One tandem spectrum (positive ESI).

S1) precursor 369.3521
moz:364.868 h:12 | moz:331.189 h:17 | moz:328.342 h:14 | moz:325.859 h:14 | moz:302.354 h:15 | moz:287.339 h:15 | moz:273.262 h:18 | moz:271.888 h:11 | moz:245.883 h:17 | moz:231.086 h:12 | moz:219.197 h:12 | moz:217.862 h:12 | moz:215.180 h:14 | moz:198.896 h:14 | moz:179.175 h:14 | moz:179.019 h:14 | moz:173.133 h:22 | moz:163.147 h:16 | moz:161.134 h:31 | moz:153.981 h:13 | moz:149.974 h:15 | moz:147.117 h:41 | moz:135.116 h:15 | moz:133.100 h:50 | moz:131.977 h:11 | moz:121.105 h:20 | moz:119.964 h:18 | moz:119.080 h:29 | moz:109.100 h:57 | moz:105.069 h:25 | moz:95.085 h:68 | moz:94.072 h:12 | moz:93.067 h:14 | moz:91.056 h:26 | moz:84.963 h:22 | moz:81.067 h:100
Best ion formula, uncertain: C27H45+. Much of the strong signal is not assigned to this ion. tR 0.2 min.

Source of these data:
Sample origin: Mus musculus
MS platform: maXis
Dataset: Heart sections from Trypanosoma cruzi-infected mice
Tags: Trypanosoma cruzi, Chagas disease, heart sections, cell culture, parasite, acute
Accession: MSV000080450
